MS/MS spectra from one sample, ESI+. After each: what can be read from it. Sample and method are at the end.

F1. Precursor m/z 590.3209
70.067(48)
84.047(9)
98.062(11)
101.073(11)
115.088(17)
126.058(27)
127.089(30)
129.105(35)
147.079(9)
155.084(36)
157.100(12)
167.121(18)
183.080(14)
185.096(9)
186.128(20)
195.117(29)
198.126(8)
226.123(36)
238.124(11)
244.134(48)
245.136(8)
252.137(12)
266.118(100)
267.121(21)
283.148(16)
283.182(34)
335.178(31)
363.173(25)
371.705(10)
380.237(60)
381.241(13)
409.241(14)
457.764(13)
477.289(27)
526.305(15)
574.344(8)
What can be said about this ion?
Precursor loses CH2O2 + H2O to 526.305. Low-mass fragments fit 98.062 C5H8NO+, 70.067 C4H8N+. Formula: undetermined. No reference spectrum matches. Observed at 2.9 min.

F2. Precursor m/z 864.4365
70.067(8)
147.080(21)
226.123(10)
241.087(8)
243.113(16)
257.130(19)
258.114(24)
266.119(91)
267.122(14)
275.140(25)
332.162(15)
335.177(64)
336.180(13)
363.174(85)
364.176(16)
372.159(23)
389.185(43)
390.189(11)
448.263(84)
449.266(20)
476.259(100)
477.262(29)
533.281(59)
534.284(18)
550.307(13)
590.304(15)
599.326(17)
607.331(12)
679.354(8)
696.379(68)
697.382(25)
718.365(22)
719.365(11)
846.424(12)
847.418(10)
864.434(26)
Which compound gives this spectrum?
Precursor loses NH3 to 847.418, H2O to 846.424. Low-mass fragments fit 70.067 C4H8N+. Formula: undetermined. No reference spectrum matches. Observed at 3.1 min.

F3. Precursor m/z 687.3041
70.066(12) C4H8N+
86.098(6) C5H12N+
115.088(7) C5H11N2O+
126.056(5) C6H8NO2+
127.087(7) C6H11N2O+
129.104(8) C6H13N2O+
133.062(18) C4H9N2O3+
136.077(100) C8H10NO+
137.080(10)
155.083(11)
157.099(7)
195.115(6) C15H15+
198.126(6) C14H16N+
226.121(22)
231.063(9)
233.095(5)
248.090(27)
249.163(78)
250.165(14)
251.105(15)
266.116(5)
277.157(52)
278.161(9)
279.100(27)
280.104(5)
283.144(10) C17H19N2O2+
354.180(5)
380.231(6)
392.185(6)
393.143(6)
394.130(5) C22H20NO6+
411.154(27)
412.156(6)
440.223(6)
555.249(7) C28H35N4O8+
687.304(10) C32H43N6O11+ (precursor)
Annotation?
C32H43N6O11+; most likely C32H42N6O11 as [M+H]+. No structure assigned. A better scan would help confirm this. Observed at 3.0 min.
Possible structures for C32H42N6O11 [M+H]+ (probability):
  30% CC(C)CC(NC(=O)C(N)Cc1ccc(O)cc1)C(=O)NC(Cc1ccc(O)cc1)C(=O)NC(CC(=O)O)C(=O)NC(CC(N)=O)C(=O)O
  3% CCC(C)C(NC(=O)C(N)Cc1ccc(O)cc1)C(=O)NC(Cc1ccc(O)cc1)C(=O)NC(CC(=O)O)C(=O)NC(CC(N)=O)C(=O)O (in silico)
  67% other

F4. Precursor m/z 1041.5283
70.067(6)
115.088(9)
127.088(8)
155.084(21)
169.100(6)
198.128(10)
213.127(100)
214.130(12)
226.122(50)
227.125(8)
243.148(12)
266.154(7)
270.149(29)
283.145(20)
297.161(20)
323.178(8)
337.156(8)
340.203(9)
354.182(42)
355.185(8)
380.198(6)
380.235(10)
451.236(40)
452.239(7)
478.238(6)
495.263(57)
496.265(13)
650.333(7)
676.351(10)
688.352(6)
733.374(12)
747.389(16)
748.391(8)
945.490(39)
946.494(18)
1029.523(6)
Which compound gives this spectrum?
Low-mass fragments fit 127.088 C6H11N2O+, 115.088 C5H11N2O+, 70.067 C4H8N+. Formula: undetermined. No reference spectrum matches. Observed at 3.2 min.

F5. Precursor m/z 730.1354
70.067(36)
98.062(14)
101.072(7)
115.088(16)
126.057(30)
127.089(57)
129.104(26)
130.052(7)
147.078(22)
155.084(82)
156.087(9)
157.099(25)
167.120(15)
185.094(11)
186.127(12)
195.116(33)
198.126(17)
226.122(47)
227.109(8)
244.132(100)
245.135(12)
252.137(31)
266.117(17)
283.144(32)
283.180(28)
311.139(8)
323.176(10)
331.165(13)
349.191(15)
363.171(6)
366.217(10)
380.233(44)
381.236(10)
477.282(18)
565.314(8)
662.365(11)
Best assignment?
Low-mass fragments fit 167.120 C9H15N2O+, 129.104 C6H13N2O+, 115.088 C5H11N2O+, 101.072 C4H9N2O+, 70.067 C4H8N+. Formula: undetermined. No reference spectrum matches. Observed at 2.9 min.

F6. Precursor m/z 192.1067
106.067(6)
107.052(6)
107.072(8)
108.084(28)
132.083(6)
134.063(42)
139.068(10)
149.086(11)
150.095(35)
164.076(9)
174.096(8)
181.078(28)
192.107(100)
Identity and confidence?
Precursor loses H2O to 174.096, C2H4 to 164.076, C2H2O to 150.095. Formula: undetermined. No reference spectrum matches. Observed at 2.9 min.

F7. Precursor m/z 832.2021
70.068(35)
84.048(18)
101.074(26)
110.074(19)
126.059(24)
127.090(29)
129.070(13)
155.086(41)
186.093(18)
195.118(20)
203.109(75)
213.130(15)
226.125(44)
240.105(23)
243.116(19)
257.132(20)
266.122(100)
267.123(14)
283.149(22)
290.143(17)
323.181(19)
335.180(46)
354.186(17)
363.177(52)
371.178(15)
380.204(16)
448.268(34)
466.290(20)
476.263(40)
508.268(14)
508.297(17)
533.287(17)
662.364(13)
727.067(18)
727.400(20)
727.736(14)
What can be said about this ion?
Low-mass fragments fit 129.070 C10H9+. Formula: undetermined. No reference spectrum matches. Observed at 3.1 min.

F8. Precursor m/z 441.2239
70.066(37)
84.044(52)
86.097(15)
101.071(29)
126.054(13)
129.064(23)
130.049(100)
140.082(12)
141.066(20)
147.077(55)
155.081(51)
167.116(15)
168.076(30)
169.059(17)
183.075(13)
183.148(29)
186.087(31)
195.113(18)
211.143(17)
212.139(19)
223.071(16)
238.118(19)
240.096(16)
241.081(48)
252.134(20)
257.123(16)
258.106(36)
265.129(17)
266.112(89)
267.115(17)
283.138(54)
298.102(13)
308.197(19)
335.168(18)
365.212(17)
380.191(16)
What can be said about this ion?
Low-mass fragments fit 101.071 C4H9N2O+, 86.097 C5H12N+, 70.066 C4H8N+. Formula: undetermined. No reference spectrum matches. Observed at 2.8 min.

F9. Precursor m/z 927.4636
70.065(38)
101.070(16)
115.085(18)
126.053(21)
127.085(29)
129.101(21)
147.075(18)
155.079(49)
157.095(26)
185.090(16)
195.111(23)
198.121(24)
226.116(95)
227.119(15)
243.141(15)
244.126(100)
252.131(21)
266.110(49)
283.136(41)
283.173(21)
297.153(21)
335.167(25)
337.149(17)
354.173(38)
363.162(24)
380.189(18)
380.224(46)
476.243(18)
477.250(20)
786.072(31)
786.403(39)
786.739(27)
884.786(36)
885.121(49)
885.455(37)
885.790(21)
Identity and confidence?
Precursor loses C2H2O to 885.455. Low-mass fragments fit 115.085 C5H11N2O+, 101.070 C4H9N2O+, 70.065 C4H8N+. Formula: undetermined. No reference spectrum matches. Observed at 3.0 min.

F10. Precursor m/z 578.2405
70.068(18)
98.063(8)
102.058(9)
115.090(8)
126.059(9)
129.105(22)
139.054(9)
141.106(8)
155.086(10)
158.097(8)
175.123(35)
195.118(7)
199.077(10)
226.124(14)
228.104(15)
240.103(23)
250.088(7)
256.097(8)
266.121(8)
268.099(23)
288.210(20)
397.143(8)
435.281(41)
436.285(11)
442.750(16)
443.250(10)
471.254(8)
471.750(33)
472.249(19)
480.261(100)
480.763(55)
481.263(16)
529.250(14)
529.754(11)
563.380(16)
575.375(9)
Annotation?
Precursor loses H3PO4 to 480.261. Low-mass fragments fit 158.097 C11H12N+. Formula: undetermined. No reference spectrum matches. Observed at 3.1 min.

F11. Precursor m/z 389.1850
70.067(7) C4H8N+
84.046(16) C4H6NO+
84.082(9) C5H10N+
86.097(8) C5H12N+
102.055(6) C4H8NO2+
110.073(19)
116.072(63) C5H10NO2+
120.082(35) C8H10N+
129.104(6)
130.066(63) C9H8N+
132.081(20) C9H10N+
136.076(7) C8H10NO+
142.070(8)
143.065(6)
144.080(8) C10H10N+
156.081(27) C11H10N+
159.094(100)
160.095(8)
167.083(8) C8H11N2O2+
170.062(27) C11H8NO+
174.095(16)
184.077(10) C12H10NO+
185.095(11) C13H13O+
186.092(15) C12H12NO+
201.103(25) C12H13N2O+
203.105(26)
204.108(17)
213.091(10) C14H13O2+
216.066(6) C12H10NO3+
228.114(12) C13H14N3O+
229.102(9)
231.111(6)
246.125(6) C13H16N3O2+
249.127(16)
257.094(12) C14H13N2O3+
270.197(8) C17H24N3+
Annotation?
Composition C19H25N4O5+; not identified further. Observed at 3.0 min.

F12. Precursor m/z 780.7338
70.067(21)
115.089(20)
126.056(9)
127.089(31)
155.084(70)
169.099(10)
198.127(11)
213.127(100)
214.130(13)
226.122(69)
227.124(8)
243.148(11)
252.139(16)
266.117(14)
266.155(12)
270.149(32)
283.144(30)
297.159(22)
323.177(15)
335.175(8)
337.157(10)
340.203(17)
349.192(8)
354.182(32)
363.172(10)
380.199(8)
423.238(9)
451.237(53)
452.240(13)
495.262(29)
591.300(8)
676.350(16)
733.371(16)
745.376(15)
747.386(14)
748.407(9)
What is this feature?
Low-mass fragments fit 70.067 C4H8N+. Formula: undetermined. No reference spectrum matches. Observed at 3.2 min.

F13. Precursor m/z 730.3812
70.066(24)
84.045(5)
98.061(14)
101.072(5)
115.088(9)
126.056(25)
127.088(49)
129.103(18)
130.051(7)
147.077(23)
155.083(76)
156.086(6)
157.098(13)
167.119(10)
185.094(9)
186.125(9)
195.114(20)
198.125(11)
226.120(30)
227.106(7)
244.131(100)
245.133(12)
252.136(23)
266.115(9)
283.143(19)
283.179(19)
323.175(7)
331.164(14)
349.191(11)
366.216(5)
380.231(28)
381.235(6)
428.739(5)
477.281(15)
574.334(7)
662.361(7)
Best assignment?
Low-mass fragments fit 115.088 C5H11N2O+, 101.072 C4H9N2O+, 70.066 C4H8N+. Formula: undetermined. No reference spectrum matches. Observed at 2.9 min.

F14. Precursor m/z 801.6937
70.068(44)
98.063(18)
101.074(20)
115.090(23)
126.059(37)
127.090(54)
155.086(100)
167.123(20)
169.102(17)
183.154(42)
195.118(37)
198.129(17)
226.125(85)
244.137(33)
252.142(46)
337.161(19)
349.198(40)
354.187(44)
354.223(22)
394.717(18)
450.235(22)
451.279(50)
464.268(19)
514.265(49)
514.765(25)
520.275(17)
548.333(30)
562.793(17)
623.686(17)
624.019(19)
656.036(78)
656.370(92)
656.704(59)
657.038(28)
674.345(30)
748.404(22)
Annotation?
Low-mass fragments fit 169.102 C13H13+. Formula: undetermined. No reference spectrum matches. Observed at 3.1 min.

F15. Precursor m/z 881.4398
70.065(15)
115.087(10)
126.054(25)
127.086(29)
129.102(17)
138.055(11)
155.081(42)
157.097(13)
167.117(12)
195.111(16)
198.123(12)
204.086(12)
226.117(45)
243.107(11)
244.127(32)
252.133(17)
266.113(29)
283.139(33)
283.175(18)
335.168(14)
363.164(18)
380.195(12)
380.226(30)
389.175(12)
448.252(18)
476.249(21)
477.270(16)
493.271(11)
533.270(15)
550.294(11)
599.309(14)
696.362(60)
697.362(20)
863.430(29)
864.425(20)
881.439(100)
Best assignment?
Precursor loses H2O to 863.430. Low-mass fragments fit 115.087 C5H11N2O+, 70.065 C4H8N+. Formula: undetermined. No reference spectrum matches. Observed at 2.8 min.

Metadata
Organism: Homo sapiens
Acquired on: maXis
Preparation in this study: Saliva extracted with standard methanol extraction; C18 reversed-phase UHPLC, Bruker maXis Impact, positive mode LC-MS/MS, 12 min gradient.
Study design: Saliva from ten healthy volunteers was collected at nine time points over a day, with some time points taken before and after tooth brushing. The study profiles saliva metabolite variation over time and with brushing.
This injection: material: saliva; time: time point 7; extract: methanol
Data set: SEED - Saliva Metabolomics
